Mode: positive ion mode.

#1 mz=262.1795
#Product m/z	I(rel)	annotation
79.0540	8	C6H7+
81.0698	31	C6H9+
90.9767	9
95.0489	10	C6H7O+
95.0854	28	C7H11+
97.1009	13	C7H13+
109.1009	11	C8H13+
121.1008	9	C9H13+
123.0802	8	C8H11O+
124.0391	114	C6H6NO2+
138.0549	43	C7H8NO2+
145.1013	13	C11H13+
147.1166	15	C11H15+
152.0708	11	C8H10NO2+
161.1320	13	C12H17+
166.0861	49	C9H12NO2+ (loss of C7H12)
173.0958	13	C12H13O+ (loss of C4H11NO)
173.1327	8	C13H17+ (loss of C3H7NO2)
175.0750	35	C11H11O2+ (loss of C5H13N)
175.1115	9	C12H15O+ (loss of C4H9NO)
177.0911	18	C11H13O2+ (loss of C5H11N)
178.0943	28
189.0914	11	C12H13O2+ (loss of C4H11N)
192.1021	46	C11H14NO2+ (loss of C5H10)
199.1474	8	C15H19+ (loss of CH5NO2)
203.0705	33
206.0896	13
215.1794	11
216.0749	11
217.0851	36
219.0632	8
221.0810	66
221.1159	8
245.0802	39
245.1525	8	C16H21O2+ (loss of NH3)
262.1798	999	C16H24NO2+ (precursor)
Annotation: Ion C16H24NO2+, likely [M+H]+ of C16H23NO2; structure open. Elutes at 467 s.
Candidates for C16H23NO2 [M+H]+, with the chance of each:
C=CC1(C)CC(C)CC(C)C1c1c(O)cc[nH]c1=O, p=0.30
deoxy-PF1140, CC1CC(C)C2c3c(ccnc3O)OC(C)C2(C)C1, p=0.06
CCC1CC(CC)C2C3CC(c4c(O)[nH]c(O)c43)C12, p=0.05
Hypocrellutin C, CC1CC(C)C2c3c(O)ccnc3OC(C)(C1)C2C, p=0.03
none of these, p=0.56

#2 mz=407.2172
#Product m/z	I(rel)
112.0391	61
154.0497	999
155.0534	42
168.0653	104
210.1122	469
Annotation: Tentative composition C24H32NaO4+. This ion alone may not settle the call. Much of the strong signal is not assigned to this ion. Elutes at 469 s.

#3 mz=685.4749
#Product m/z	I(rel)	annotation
86.0963	106	C5H12N+
100.1120	388	C6H14N+
186.1491	82	C10H20NO2+
196.1331	386	C11H18NO2+
200.1645	188	C11H22NO2+
210.1486	999	C12H20NO2+
211.1519	75
214.1436	253	C11H20NO3+
228.1590	464	C12H22NO3+
314.1967	75	C16H28NO5+
328.2110	132	C17H30NO5+
441.2946	54	C23H41N2O6+
541.3458	67
668.4465	201	C35H62N3O9+ (loss of NH3)
Annotation: Ion C35H65N4O9+, likely [M+NH4]+ of C35H61N3O9; structure open. Elutes at 471 s.
Candidates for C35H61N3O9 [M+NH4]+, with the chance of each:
Enniatin A1, CCC(C)C1C(=O)OC(C(C)C)C(=O)N(C)C(C(C)CC)C(=O)OC(C(C)C)C(=O)N(C)C(C(C)C)C(=O)OC(C(C)C)C(=O)N1C, p=0.10
CCC(C)C1C(=O)OC(C(C)C)C(=O)N(C)C(CC(C)C)C(=O)OC(C(C)C)C(=O)N(C)C(C(C)C)C(=O)OC(C(C)C)C(=O)N1C, p=0.03
none of these, p=0.87

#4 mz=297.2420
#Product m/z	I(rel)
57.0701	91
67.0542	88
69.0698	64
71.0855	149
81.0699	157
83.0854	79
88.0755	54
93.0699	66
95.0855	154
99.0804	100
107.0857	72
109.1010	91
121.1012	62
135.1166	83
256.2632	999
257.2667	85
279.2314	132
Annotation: Ion formula C18H33O3+; adduct and structure open. Much of the strong signal is not assigned to this ion. Elutes at 473 s.

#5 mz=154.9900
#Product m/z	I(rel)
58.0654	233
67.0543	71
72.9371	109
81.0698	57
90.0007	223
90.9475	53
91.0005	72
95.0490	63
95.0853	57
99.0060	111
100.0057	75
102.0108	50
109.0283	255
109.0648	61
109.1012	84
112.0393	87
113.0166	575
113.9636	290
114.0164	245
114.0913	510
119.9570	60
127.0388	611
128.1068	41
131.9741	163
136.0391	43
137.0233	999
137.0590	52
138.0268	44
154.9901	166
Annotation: Probably not a sample metabolite as such: iron adduct ion, FeC4H7N2O+. This scan alone may not settle the call. Elutes at 473 s.

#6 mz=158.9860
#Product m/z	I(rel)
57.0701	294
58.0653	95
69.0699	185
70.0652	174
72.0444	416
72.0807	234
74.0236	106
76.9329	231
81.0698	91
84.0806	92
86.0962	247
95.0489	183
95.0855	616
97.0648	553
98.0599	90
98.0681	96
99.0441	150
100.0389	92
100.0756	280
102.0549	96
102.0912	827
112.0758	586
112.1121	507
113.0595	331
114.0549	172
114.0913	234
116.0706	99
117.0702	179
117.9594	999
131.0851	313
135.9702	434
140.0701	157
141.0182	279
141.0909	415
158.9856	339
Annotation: No annotation. Elutes at 475 s.

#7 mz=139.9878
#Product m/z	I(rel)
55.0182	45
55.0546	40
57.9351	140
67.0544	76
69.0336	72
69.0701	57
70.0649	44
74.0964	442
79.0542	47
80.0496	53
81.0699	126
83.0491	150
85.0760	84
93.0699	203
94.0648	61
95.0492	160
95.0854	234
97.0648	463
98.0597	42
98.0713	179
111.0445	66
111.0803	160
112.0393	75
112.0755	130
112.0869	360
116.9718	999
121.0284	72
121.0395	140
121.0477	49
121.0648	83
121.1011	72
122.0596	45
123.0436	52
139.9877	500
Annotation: No annotation. Elutes at 478 s.

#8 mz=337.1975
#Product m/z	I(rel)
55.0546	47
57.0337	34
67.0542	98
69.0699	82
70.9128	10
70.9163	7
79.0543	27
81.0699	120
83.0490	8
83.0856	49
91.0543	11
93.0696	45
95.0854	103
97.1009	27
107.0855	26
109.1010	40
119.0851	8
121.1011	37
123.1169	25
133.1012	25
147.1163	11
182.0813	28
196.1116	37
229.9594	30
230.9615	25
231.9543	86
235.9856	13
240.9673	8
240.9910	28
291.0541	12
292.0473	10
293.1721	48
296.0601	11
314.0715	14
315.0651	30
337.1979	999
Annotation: Low-mass fragments fit 147.1163 C11H15+, 133.1012 C10H13+, 123.1169 C9H15+, 121.1011 C9H13+, 119.0851 C9H11+, 109.1010 C8H13+, 107.0855 C8H11+, 97.1009 C7H13+, 95.0854 C7H11+, 93.0696 C7H9+, 91.0543 C7H7+, 83.0856 C6H11+, 83.0490 C5H7O+, 81.0699 C6H9+, 79.0543 C6H7+, 69.0699 C5H9+, 67.0542 C5H7+, 57.0337 C3H5O+, 55.0546 C4H7+. Elutes at 479 s.

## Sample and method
Mass spectrometer: Q Exactive
Method: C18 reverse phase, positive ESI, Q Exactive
Run type: blank
Study: Chemical and Genetic Fungal Diversity
Tags: LCMS, ALTERNARIA
